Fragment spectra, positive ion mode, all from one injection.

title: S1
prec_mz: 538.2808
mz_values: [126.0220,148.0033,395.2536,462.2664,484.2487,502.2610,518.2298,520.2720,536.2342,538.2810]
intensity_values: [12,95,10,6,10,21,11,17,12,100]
[M+Na]+ of C26H45NO7S; a weak lead is Taurocholic acid, CC(CCC(=O)NCCS(=O)(=O)O)C1CCC2C3C(O)CC4CC(O)CCC4(C)C3CC(O)C12C or something close to it. Observed at 221 s.
Assigned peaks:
  538.2810: precursor
  520.2720: C26H43NNaO6S+ loss of H2O
  126.0220: C2H8NO3S+
Candidates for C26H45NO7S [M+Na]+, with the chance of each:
  taurohyocholic acid, CC(CCC(=O)NCCS(=O)(=O)O)C1CCC2C3C(O)C(O)C4CC(O)CCC4(C)C3CCC12C (0.18)
  CC(CCC(=O)NCCS(=O)(=O)O)C1CCC2C3C(O)CC4CC(O)CCC4(C)C3(O)CCC12C (0.05)
  Taurocholic acid, CC(CCC(=O)NCCS(=O)(=O)O)C1CCC2C3C(O)CC4CC(O)CCC4(C)C3CC(O)C12C (0.03)
  none of these (0.74)

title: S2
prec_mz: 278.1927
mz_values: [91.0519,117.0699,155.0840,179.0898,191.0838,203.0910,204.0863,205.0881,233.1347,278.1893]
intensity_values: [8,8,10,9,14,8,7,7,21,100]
Ion formula C20H24N+; adduct and structure open. A better scan would help confirm this. Observed at 260 s.

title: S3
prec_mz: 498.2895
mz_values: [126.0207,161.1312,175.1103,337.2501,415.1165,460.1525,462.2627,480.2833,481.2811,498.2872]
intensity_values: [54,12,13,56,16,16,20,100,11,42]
Ion formula C26H44NO6S+; adduct and structure open. Observed at 222 s.
Assigned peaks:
  498.2872: precursor
  462.2627: C26H40NO4S+ loss of 2 H2O
  337.2501: C24H33O+
  175.1103: C12H15O+
  161.1312: C12H17+
  126.0207: C2H8NO3S+

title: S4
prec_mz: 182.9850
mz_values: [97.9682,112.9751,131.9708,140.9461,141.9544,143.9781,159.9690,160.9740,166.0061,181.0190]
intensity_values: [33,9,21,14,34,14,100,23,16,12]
Reads as inorganic or metal-containing ion. Observed at 170 s.

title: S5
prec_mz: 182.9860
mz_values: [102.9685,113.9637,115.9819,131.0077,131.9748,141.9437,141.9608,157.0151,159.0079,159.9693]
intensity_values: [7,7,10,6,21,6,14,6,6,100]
Reads as inorganic or metal-containing ion. Observed at 166 s.

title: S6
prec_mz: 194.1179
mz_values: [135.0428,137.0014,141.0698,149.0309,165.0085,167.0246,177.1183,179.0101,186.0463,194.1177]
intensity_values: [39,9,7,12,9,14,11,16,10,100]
Ion formula probably C11H16NO2+. Observed at 278 s.

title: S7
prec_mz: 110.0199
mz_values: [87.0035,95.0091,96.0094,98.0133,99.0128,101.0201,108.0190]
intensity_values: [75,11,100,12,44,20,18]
Reads as magnesium adduct ion (MgC2H7O2Na+). A better scan would help confirm this. Observed at 172 s.

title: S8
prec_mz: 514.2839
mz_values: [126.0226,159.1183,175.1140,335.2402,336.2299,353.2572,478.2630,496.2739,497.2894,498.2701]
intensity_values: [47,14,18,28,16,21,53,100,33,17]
Ion formula probably C26H44NO7S+. Likely class: Steroids and steroid derivatives. Observed at 233 s.
Assigned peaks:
  496.2739: C26H42NO6S+ loss of H2O
  478.2630: C26H40NO5S+ loss of 2 H2O
  336.2299: C23H30NO+
  175.1140: C9H19OS+
  126.0226: C2H8NO3S+
Candidates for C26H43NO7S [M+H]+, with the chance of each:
  7-oxo-taurodeoxycholate, CC(CCC(=O)NCCS(=O)(=O)O)C1CCC2C3C(=O)CC4CC(O)CCC4(C)C3CC(O)C12C (0.14)
  CC(CCC(=O)C(CN)S(=O)(=O)O)C1CCC2C3C(=O)CC4CC(O)CCC4(C)C3CC(O)C12C (0.04)
  none of these (0.82)

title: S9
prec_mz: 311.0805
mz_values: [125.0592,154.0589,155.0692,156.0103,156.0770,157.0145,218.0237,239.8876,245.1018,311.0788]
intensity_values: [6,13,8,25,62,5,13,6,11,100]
[M+H]+ of C12H14N4O4S, probably Sulfadimethoxine, COc1cc(NS(=O)(=O)c2ccc(N)cc2)nc(OC)n1. Observed at 196 s.
Assigned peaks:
  311.0788: precursor
  245.1018: C12H13N4O2+ loss of H2O2S
  218.0237: C6H8N3O4S+ loss of C6H7N
  156.0770: C6H10N3O2+
  156.0103: C6H6NO2S+
  155.0692: C8H11O3+
  125.0592: C7H9O2+
Candidates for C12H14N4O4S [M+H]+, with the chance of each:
  Sulfadimethoxine, COc1cc(NS(=O)(=O)c2ccc(N)cc2)nc(OC)n1 (0.78)
  sulphamoprine, COc1cc(OC)nc(NS(=O)(=O)c2ccc(N)cc2)n1 (0.13)
  Sulfadoxine, COc1ncnc(NS(=O)(=O)c2ccc(N)cc2)c1OC (0.05)
  none of these (0.04)

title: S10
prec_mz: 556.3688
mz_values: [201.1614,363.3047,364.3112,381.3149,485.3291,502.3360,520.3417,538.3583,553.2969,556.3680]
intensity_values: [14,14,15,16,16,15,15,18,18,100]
Ion formula probably C30H54NO6S+. A better scan would help confirm this. Observed at 296 s.
Assigned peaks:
  556.3680: precursor
  538.3583: C30H52NO5S+ loss of H2O
  520.3417: C30H50NO4S+ loss of 2 H2O
  502.3360: C30H48NO3S+ loss of 3 H2O
  485.3291: C27H49O5S+ loss of C3H5NO

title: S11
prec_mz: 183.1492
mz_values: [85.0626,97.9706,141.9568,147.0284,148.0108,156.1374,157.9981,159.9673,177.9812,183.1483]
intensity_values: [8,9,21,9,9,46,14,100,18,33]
Ion formula C10H19N2O+; adduct and structure open. A better scan would help confirm this. Much of the strong signal is not assigned to this ion. Observed at 186 s.

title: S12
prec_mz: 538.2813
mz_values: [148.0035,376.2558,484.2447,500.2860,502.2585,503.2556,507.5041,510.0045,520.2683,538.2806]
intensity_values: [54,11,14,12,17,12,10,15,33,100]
[M+Na]+ of C26H45NO7S; a weak lead is Taurocholic acid, CC(CCC(=O)NCCS(=O)(=O)O)C1CCC2C3C(O)CC4CC(O)CCC4(C)C3CC(O)C12C or something close to it. Likely class: Steroids and steroid derivatives. Observed at 219 s.
Assigned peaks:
  538.2806: precursor
  520.2683: C26H43NNaO6S+ loss of H2O

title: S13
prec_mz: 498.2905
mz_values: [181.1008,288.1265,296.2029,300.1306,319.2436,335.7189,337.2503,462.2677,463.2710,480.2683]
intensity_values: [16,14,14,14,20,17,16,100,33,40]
Ion formula probably C26H44NO6S+. Observed at 256 s.

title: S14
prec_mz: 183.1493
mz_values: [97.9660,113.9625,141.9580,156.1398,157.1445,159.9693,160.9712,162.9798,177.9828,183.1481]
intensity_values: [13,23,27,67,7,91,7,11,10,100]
Reads as inorganic or metal-containing ion. Observed at 183 s.

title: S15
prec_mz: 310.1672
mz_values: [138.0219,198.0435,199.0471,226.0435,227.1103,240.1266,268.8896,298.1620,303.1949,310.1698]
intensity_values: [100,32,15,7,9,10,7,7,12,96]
Ranked ion formulas (unconfirmed): C13H28NO5S+ (38% of fragment height). Observed at 245 s.

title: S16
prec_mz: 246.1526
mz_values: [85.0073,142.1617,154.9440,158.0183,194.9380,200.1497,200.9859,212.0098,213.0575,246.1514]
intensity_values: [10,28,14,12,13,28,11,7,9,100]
Ion formula C12H24NO2S+; adduct and structure open. A better scan would help confirm this. Observed at 265 s.

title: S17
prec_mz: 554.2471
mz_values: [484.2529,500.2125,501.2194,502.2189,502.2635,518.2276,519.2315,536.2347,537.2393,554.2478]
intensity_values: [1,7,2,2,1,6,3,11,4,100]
Ranked ion formulas (unconfirmed): C27H37N3NaO8+ (74% of fragment height); C27H35F3N3O6+ (77% of fragment height). The first would be C27H37N3O8 as [M+Na]+. Neutral losses: H2O to 536.2347, 2 H2O to 518.2276, 3 H2O to 500.2125. Observed at 254 s.

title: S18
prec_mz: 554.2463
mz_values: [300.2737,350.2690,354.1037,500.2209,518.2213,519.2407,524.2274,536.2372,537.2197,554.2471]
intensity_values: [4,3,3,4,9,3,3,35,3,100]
Ranked ion formulas (unconfirmed): C27H37N3NaO8+ (66% of fragment height). The first would be C27H37N3O8 as [M+Na]+. Assuming C27H37N3NaO8+: fragment formulas: 537.2197 C27H34N2NaO8+, 536.2372 C27H35N3NaO7+, 500.2209 C25H35NNaO8+, 354.1037 C16H17N3NaO5+. Neutral losses: H2O to 536.2372, 2 H2O to 518.2213. Observed at 222 s.

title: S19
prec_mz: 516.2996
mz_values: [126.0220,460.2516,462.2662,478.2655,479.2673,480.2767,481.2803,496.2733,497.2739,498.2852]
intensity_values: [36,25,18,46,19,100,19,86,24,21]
[M+H]+ of C26H45NO7S; probably taurohyocholic acid, CC(CCC(=O)NCCS(=O)(=O)O)C1CCC2C3C(O)C(O)C4CC(O)CCC4(C)C3CCC12C or a near isomer. Observed at 224 s.
Assigned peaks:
  498.2852: C26H44NO6S+ loss of H2O
  480.2767: C26H42NO5S+ loss of 2 H2O
  462.2662: C26H40NO4S+ loss of 3 H2O
  126.0220: C2H8NO3S+
Candidates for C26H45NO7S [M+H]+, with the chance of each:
  taurohyocholic acid, CC(CCC(=O)NCCS(=O)(=O)O)C1CCC2C3C(O)C(O)C4CC(O)CCC4(C)C3CCC12C (0.12)
  CC(CCC(=O)NCCS(=O)(=O)O)C1CCC2C3CC(O)C4CC(O)CCC4(C)C3CC(O)C12C (0.05)
  CC(CCC(=O)NCCS(=O)(=O)O)C1CCC2C3(O)CCC4CC(O)CCC4(C)C3CC(O)C12C (0.03)
  none of these (0.80)

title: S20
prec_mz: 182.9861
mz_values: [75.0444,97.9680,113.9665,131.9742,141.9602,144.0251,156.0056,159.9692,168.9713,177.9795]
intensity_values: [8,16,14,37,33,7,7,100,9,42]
Reads as inorganic or metal-containing ion. Observed at 177 s.

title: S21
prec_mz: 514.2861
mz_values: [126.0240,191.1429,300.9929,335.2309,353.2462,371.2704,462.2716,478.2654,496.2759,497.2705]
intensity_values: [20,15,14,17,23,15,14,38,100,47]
Likely formula C26H43NO7S ([M+H]+, ion C26H44NO7S+). A better scan would help confirm this. Observed at 227 s.
Assigned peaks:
  496.2759: C26H42NO6S+ loss of H2O
  353.2462: C24H33O2+
  191.1429: C13H19O+
Candidates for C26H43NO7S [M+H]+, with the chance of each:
  CC(CCC(=O)NCCS(=O)(=O)O)C1CCC2C3C(=O)C(O)C4CC(O)CCC4(C)C3CCC12C (in silico) (0.10)
  7-oxo-taurodeoxycholate, CC(CCC(=O)NCCS(=O)(=O)O)C1CCC2C3C(=O)CC4CC(O)CCC4(C)C3CC(O)C12C (0.08)
  none of these (0.82)

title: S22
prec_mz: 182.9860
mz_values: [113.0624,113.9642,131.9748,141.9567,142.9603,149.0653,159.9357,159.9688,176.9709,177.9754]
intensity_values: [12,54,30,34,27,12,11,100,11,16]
Reads as inorganic or metal-containing ion. Observed at 182 s.

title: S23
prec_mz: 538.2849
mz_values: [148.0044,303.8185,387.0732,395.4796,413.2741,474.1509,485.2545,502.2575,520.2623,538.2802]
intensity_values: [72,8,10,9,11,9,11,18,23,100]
Ion formula C26H45NNaO7S+; adduct and structure open. A better scan would help confirm this. Observed at 213 s.
Assigned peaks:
  538.2802: precursor
  148.0044: C2H7NNaO3S+

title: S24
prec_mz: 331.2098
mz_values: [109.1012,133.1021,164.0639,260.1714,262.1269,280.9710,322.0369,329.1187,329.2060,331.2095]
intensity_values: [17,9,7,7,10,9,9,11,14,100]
Low-mass fragments fit 133.1021 C10H13+, 109.1012 C8H13+. Observed at 191 s.

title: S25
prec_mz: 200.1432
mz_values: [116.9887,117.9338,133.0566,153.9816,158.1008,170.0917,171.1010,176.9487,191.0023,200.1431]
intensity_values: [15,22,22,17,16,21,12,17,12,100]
Ion formula probably C14H18N+. A better scan would help confirm this. Much of the strong signal is not assigned to this ion. Observed at 177 s.

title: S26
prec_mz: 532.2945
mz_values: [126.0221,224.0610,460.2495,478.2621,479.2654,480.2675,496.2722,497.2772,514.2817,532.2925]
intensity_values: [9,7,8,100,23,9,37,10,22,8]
[M+H]+ of C26H45NO8S; a weak lead is CC(CC(O)C(=O)NCCS(=O)(=O)O)C1CCC2C3C(O)CC4CC(O)CCC4(C)C3CC(O)C12C or something close to it. Observed at 226 s.
Assigned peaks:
  532.2925: precursor
  514.2817: C26H44NO7S+ loss of H2O
  496.2722: C26H42NO6S+ loss of 2 H2O
  478.2621: C26H40NO5S+ loss of 3 H2O
  460.2495: C26H38NO4S+ loss of H8O4
  126.0221: C2H8NO3S+
Candidates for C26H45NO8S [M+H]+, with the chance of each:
  CC(CC(O)C(=O)NCCS(=O)(=O)O)C1CCC2C3C(O)CC4CC(O)CCC4(C)C3CC(O)C12C (0.16)
  CC(CC(O)C(=O)NCCS(=O)(=O)O)C1CC(O)C2C3C(O)CC4CC(O)CCC4(C)C3CCC12C (0.03)
  none of these (0.81)

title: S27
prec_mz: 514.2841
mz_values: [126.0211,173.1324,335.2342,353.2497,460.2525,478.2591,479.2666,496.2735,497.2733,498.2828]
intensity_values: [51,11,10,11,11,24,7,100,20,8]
Likely formula C26H43NO7S ([M+H]+, ion C26H44NO7S+). Observed at 226 s.
Assigned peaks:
  496.2735: C26H42NO6S+ loss of H2O
  478.2591: C26H40NO5S+ loss of 2 H2O
  460.2525: C26H38NO4S+ loss of 3 H2O
  335.2342: C24H31O+
  173.1324: C13H17+
  126.0211: C2H8NO3S+
Candidates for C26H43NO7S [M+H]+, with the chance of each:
  CC(CCC(=O)NCCS(=O)(=O)O)C1CCC2C3C(=O)C(O)C4CC(O)CCC4(C)C3CCC12C (in silico) (0.11)
  7-oxo-taurodeoxycholate, CC(CCC(=O)NCCS(=O)(=O)O)C1CCC2C3C(=O)CC4CC(O)CCC4(C)C3CC(O)C12C (0.09)
  none of these (0.80)

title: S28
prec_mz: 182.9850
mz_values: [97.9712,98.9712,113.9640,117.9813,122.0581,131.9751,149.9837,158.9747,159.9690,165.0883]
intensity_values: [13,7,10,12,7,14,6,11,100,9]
Reads as inorganic or metal-containing ion. Observed at 172 s.

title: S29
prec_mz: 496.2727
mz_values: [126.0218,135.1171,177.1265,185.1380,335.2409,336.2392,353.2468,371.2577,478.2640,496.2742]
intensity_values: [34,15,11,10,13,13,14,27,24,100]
Ion formula probably C26H42NO6S+. Observed at 232 s.
Assigned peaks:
  496.2742: precursor
  478.2640: C26H40NO5S+ loss of H2O
  353.2468: C24H33O2+
  336.2392: C16H34NO6+
  177.1265: C12H17O+
  135.1171: C10H15+
  126.0218: C2H8NO3S+

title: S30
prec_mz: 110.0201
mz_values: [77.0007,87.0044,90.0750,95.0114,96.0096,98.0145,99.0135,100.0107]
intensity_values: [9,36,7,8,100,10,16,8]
Reads as magnesium adduct ion (MgC2H4N3O+). A better scan would help confirm this. Observed at 165 s.

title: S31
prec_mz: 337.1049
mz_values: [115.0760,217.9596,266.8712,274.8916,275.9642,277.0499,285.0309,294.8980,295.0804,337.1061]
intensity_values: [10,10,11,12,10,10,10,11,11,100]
Ion formula probably C18H18NaO5+. This ion alone may not settle the call. Observed at 206 s.

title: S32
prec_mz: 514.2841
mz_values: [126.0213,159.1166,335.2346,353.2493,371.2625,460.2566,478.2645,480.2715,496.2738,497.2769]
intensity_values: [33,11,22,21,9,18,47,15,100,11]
Likely formula C26H43NO7S ([M+H]+, ion C26H44NO7S+). Observed at 225 s.
Assigned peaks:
  496.2738: C26H42NO6S+ loss of H2O
  478.2645: C26H40NO5S+ loss of 2 H2O
  371.2625: C21H39O3S+
  335.2346: C24H31O+
  159.1166: C12H15+
  126.0213: C2H8NO3S+
Candidates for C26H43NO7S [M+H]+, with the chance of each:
  CC(CCC(=O)NCCS(=O)(=O)O)C1CCC2C3C(=O)C(O)C4CC(O)CCC4(C)C3CCC12C (in silico) (0.11)
  7-oxo-taurodeoxycholate, CC(CCC(=O)NCCS(=O)(=O)O)C1CCC2C3C(=O)CC4CC(O)CCC4(C)C3CC(O)C12C (0.09)
  none of these (0.80)

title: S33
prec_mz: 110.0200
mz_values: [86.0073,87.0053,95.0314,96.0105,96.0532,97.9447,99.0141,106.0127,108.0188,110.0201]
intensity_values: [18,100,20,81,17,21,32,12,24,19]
Reads as magnesium adduct ion (MgC2H7O2Na+). A better scan would help confirm this. Observed at 171 s.

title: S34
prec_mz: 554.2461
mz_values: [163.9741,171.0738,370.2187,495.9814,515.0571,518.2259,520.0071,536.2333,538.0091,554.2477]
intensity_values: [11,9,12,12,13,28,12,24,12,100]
Neutral losses: H2O to 536.2333, 2 H2O to 518.2259. Observed at 216 s.

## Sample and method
Organism: Mus musculus
Instrument: maXis
Study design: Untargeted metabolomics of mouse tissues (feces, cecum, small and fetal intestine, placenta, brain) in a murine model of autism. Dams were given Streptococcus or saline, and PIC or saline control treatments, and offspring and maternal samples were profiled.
Material: fetal intestine
Project: CalTech murine model autism study
